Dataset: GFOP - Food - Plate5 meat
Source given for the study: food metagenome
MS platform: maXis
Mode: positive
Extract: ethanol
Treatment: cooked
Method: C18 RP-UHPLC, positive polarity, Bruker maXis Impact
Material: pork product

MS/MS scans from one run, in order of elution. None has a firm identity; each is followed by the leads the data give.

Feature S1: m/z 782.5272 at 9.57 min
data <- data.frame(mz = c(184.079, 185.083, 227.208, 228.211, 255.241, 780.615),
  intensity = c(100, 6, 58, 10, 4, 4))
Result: Best ion formula, uncertain: C43H77NO9P+. Much of the strong signal is not assigned to this ion.

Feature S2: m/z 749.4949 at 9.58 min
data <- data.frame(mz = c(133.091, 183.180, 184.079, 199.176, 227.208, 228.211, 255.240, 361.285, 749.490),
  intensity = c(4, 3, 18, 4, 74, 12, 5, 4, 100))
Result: Best ion formula, uncertain: C41H75KO7P+. Another ion of the same compound would help confirm this.

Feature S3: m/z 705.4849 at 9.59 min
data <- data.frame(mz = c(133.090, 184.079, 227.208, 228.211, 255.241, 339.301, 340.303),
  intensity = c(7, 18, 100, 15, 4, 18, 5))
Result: Best ion formula, uncertain: C39H71NaO7P+. Another ion of the same compound would help confirm this.

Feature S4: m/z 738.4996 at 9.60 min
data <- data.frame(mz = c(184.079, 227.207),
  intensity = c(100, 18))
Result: Best ion formula, uncertain: C41H73NO8P+. Much of the strong signal is not assigned to this ion.

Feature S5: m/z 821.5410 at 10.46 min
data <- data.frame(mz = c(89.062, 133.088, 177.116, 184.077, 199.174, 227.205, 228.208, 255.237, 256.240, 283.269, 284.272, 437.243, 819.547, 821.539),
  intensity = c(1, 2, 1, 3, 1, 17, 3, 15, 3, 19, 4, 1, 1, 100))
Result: Best ion formula, uncertain: C44H79NaO10P+. Another ion of the same compound would help confirm this.

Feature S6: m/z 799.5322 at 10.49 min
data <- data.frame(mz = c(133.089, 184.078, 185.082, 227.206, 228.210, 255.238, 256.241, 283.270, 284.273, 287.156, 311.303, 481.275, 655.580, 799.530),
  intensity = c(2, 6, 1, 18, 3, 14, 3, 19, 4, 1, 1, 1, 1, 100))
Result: Ion formula C45H77NaO8P+; adduct and structure open. Another ion of the same compound would help confirm this.

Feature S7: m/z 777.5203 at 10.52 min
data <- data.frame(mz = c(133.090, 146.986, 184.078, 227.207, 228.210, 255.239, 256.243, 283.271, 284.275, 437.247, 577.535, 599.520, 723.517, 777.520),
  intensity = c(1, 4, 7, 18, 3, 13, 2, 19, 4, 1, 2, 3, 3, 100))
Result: Best ion formula, uncertain: C43H74N2O8P+. Another ion of the same compound would help confirm this.

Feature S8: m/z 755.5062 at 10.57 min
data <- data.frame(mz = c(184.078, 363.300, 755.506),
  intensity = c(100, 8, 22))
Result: Best ion formula, uncertain: C45H72O7P+. Another ion of the same compound would help confirm this. Much of the strong signal is not assigned to this ion.
